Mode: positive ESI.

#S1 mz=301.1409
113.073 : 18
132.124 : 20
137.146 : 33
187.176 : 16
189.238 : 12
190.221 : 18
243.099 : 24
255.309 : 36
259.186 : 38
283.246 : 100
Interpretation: Composition C16H22NaO4+; not identified further. This ion alone may not settle the call. Much of the strong signal is not assigned to this ion. Retention time: 1713 s.

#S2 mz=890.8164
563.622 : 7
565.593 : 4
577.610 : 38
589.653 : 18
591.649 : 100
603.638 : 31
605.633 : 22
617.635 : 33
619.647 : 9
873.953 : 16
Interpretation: Tentative composition C56H108NO6+. This scan alone may not settle the call. Retention time: 1715 s.

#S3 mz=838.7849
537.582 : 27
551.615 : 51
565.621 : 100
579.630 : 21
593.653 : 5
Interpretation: Composition C52H104NO6+; not identified further. This scan alone may not settle the call. Retention time: 1716 s.

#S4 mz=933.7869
605.552 : 10 (C39H73O4+)
606.556 : 3
627.534 : 15
628.539 : 4
629.551 : 4 (C41H73O4+)
649.518 : 12 (C41H70NaO4+)
650.522 : 4
651.534 : 9
677.549 : 5 (C43H74NaO4+)
933.791 : 100 (C59H106NaO6+ (precursor))
Interpretation: Tentative composition C59H106NaO6+. Retention time: 1718 s.

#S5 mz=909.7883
599.535 : 23
601.533 : 7
603.579 : 7
605.593 : 11
625.593 : 65 (C43H77O2+)
626.726 : 6
627.591 : 100 (C39H79O5+)
628.572 : 6
653.604 : 28
655.607 : 7
Interpretation: C57H106NaO6+; most likely C57H106O6 as [M+Na]+. No structure assigned. Class: Glycerolipids. This scan alone may not settle the call. Confidence 0.89. Retention time: 1737 s.

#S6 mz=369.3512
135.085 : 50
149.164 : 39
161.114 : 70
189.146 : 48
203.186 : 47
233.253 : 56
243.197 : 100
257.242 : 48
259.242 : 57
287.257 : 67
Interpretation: Composition C27H45+; not identified further. This scan alone may not settle the call. Much of the strong signal is not assigned to this ion. Retention time: 1743 s.

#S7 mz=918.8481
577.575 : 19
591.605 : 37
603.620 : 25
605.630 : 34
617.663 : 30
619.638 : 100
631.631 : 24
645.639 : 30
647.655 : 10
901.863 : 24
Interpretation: Tentative composition C58H112NO6+. Retention time: 1747 s.

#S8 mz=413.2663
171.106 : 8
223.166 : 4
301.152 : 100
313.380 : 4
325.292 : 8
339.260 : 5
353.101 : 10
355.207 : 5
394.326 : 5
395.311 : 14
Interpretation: Tentative composition C24H38NaO4+. This scan alone may not settle the call. Much of the strong signal is not assigned to this ion. Retention time: 1753 s.

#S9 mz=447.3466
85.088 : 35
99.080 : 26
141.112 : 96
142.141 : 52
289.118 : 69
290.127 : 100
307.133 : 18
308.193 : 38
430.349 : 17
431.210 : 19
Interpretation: Tentative composition C28H47O4+. Much of the strong signal is not assigned to this ion. Retention time: 1754 s.

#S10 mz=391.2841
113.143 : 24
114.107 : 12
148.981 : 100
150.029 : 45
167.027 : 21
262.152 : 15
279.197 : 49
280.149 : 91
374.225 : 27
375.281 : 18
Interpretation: Tentative composition C24H39O4+. Much of the strong signal is not assigned to this ion. Retention time: 1755 s.

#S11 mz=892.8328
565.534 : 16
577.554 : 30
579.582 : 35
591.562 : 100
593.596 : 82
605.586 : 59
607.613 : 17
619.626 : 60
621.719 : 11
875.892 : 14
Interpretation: Tentative composition C56H110NO6+. This scan alone may not settle the call. Retention time: 1758 s.

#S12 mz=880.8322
551.540 : 12 (C36H71O3+)
579.558 : 100
607.602 : 60 (C40H79O3+)
635.659 : 4
Interpretation: Composition C55H110NO6+; not identified further. Class: Glycerolipids. This scan alone may not settle the call. Confidence 0.96. Retention time: 1778 s.

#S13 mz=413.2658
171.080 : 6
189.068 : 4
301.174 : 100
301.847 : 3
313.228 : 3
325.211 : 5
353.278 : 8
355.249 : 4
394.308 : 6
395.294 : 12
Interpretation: Tentative composition C24H38NaO4+. This scan alone may not settle the call. Much of the strong signal is not assigned to this ion. Retention time: 1785 s.

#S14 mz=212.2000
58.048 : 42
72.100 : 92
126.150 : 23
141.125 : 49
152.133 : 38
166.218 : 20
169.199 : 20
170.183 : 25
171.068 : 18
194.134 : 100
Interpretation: Tentative composition C13H26NO+. This scan alone may not settle the call. Much of the strong signal is not assigned to this ion. Retention time: 1794 s.

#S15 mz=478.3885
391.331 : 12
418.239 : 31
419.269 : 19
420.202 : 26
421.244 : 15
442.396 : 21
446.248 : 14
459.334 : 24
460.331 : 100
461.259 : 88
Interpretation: Tentative composition C29H52NO4+. Much of the strong signal is not assigned to this ion. Retention time: 1815 s.

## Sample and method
Source: Homo sapiens
Instrument: LTQ Orbitrap Velos
Study design: Human hepatocarcinoma cells (Huh7) were infected with Ebola virus or mock-treated and sampled over a 0-72 h time course for lipidomics. The design compares infected cells with time-matched mock controls.
Time: 0 h
Extract: chloroform/methanol lipid phase (MPLEx)
Material: hepatocarcinoma cell line cells
Treatment: mock infection (no virus)
Method: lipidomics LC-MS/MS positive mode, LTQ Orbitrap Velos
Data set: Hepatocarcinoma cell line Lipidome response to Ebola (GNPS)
